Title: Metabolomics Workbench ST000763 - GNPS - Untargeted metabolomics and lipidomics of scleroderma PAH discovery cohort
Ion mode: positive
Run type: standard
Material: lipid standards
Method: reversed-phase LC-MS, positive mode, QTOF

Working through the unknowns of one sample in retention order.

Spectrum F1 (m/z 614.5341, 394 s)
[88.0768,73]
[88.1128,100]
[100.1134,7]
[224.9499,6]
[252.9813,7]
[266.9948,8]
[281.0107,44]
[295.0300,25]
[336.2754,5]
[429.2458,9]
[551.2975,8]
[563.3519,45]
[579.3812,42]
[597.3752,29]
Small ions: 88.1128 C5H14N+, 88.0768 C4H10NO+.

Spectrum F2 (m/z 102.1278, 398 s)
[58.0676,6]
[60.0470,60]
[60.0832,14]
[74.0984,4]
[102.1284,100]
Best ion formula, uncertain: C6H16N+.

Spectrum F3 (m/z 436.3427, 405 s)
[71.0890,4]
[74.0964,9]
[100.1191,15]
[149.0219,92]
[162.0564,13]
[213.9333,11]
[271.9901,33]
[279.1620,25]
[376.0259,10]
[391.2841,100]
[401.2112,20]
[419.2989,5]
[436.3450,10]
Composition C26H46NO4+; not identified further. A better scan would help confirm this.

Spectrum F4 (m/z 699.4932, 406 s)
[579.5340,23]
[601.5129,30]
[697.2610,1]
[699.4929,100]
C37H73NaO8P+; most likely C37H73O8P as [M+Na]+. No structure assigned. A better scan would help confirm this. (p = 0.90).
Peak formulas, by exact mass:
699.4929 precursor
601.5129 C37H70NaO4+ loss of H3PO4
579.5340 C35H72NaO4+

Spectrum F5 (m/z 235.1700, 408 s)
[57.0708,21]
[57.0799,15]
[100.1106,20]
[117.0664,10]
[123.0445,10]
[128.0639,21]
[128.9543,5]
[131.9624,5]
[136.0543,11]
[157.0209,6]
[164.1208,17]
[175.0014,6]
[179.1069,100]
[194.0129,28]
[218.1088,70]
Neutral losses: C4H8 to 179.1069. Small ions: 57.0708 C4H9+.

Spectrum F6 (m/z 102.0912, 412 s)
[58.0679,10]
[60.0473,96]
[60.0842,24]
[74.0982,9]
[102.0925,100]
Best ion formula, uncertain: C5H12NO+.

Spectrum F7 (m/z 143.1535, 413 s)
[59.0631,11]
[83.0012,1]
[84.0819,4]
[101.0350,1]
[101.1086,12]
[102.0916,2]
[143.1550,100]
C8H19N2+; most likely C8H18N2 as [M+H]+. No structure assigned. (p = 0.87).
Peak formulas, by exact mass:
143.1550 precursor
101.1086 C5H13N2+ loss of C3H6
84.0819 C5H10N+ loss of C3H9N
Structure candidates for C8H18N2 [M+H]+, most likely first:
6% N,N'-di(propan-2-yl)ethene-1,2-diamine, CC(C)NC=CNC(C)C
6% N,N'-di(propan-2-yl)ethanimidamide, CC(=NC(C)C)NC(C)C
88% not listed

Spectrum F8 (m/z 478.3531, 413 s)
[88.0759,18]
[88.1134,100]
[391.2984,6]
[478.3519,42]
Candidate ion formulas, none certain: C28H48NO5+ (score 0.61, explains 87%). If right, neutral C28H47NO5, [M+H]+. Under C28H48NO5+: main product ions: 88.1134 C5H14N+, 88.0759 C4H10NO+.

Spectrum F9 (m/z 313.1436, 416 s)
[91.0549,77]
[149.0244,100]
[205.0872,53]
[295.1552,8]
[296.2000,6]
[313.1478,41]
Likely Benzyl butyl phthalate, CCCCOC(=O)c1ccccc1C(=O)OCc1ccccc1 or a close isomer (C19H20O4, [M+H]+). (p = 0.81).
Peak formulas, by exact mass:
205.0872 C12H13O3+
149.0244 C8H5O3+
91.0549 C7H7+
Structure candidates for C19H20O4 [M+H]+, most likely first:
45% Benzyl butyl phthalate, CCCCOC(=O)c1ccccc1C(=O)OCc1ccccc1
55% not listed

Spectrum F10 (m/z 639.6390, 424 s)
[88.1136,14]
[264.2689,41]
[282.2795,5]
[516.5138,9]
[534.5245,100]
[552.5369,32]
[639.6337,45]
Candidate ion formulas, none certain: C40H83N2O3+ (score 0.20, explains 49%).

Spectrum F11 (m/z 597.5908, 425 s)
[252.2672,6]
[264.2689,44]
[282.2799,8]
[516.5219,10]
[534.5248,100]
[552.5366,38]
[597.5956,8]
Likely the lipid Cer 37:1;O2 (C37H73NO3, [M+NH4]+). (p = 0.81).
Peak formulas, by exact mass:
597.5956 precursor
552.5366 C35H70NO3+ loss of C2H7N
534.5248 C35H68NO2+ loss of C2H9NO
282.2799 C18H36NO+
264.2689 C18H34N+
252.2672 C17H34N+

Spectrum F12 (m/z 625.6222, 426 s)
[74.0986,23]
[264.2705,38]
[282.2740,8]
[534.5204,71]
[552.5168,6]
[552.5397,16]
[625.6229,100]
Reads as inorganic or metal-containing ion. A better scan would help confirm this. (p = 0.73)

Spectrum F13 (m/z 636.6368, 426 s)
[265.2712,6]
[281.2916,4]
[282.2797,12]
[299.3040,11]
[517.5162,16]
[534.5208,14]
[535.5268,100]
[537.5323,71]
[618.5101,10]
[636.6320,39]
Reads as inorganic or metal-containing ion. (p = 0.80)

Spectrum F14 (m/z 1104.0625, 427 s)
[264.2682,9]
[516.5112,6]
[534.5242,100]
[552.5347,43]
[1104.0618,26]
Best ion formula, uncertain: C70H139N2O6+. Much of the strong signal is not assigned to this ion.

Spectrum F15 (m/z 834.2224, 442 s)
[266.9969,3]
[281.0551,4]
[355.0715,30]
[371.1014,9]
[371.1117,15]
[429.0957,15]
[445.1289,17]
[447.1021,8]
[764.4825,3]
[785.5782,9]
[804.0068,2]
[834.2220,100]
Reads as siloxane background ion. A better scan would help confirm this. (p = 0.89)

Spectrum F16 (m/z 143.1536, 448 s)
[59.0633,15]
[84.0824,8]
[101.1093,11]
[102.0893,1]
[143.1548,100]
Best ion formula, uncertain: C8H19N2+. The call may need more than this one scan.

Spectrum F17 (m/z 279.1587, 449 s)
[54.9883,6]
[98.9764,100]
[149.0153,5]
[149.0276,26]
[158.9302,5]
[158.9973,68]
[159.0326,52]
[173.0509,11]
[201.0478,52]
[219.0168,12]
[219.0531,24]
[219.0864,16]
Likely calcium adduct ion: CaC10H27N2O4+. (p = 0.73)

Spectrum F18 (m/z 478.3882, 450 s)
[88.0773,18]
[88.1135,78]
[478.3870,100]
Composition C29H52NO4+; not identified further. A better scan would help confirm this.

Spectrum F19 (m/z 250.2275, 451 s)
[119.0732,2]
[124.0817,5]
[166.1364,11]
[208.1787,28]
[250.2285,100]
Best ion formula, uncertain: C15H28N3+. A better scan would help confirm this.

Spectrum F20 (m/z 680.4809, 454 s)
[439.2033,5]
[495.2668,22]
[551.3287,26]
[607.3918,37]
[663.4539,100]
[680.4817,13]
[M+NH4]+ of C42H63O4P, probably Tris(2,4-di-tert-butylphenyl)phosphate, CC(C)(C)c1ccc(OP(=O)(Oc2ccc(C(C)(C)C)cc2C(C)(C)C)Oc2ccc(C(C)(C)C)cc2C(C)(C)C)c(C(C)(C)C)c1. (p = 0.73).
Peak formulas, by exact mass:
680.4817 precursor
663.4539 C42H64O4P+ loss of NH3
607.3918 C38H56O4P+ loss of C4H11N
551.3287 C34H48O4P+
495.2668 C30H40O4P+
439.2033 C26H32O4P+
Structure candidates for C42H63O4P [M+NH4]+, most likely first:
73% Tris(2,4-di-tert-butylphenyl)phosphate, CC(C)(C)c1ccc(OP(=O)(Oc2ccc(C(C)(C)C)cc2C(C)(C)C)Oc2ccc(C(C)(C)C)cc2C(C)(C)C)c(C(C)(C)C)c1
4% tris(3,5-ditert-butylphenyl) phosphate, CC(C)(C)c1cc(OP(=O)(Oc2cc(C(C)(C)C)cc(C(C)(C)C)c2)Oc2cc(C(C)(C)C)cc(C(C)(C)C)c2)cc(C(C)(C)C)c1
23% not listed

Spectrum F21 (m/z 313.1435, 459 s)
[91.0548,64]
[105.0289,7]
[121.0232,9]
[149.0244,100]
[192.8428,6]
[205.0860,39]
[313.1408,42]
Likely Benzyl butyl phthalate, CCCCOC(=O)c1ccccc1C(=O)OCc1ccccc1 or a close isomer (C19H20O4, [M+H]+). (p = 0.80).
Peak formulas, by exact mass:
313.1408 precursor
205.0860 C12H13O3+
149.0244 C8H5O3+
91.0548 C7H7+
Structure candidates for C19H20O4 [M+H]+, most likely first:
44% Benzyl butyl phthalate, CCCCOC(=O)c1ccccc1C(=O)OCc1ccccc1
56% not listed

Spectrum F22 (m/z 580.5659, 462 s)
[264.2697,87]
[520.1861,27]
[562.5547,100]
Likely the lipid Cer 37:1;O2 (C37H73NO3, [M+H]+). (p = 0.81).
Peak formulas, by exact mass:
562.5547 C37H72NO2+ loss of H2O
264.2697 C18H34N+
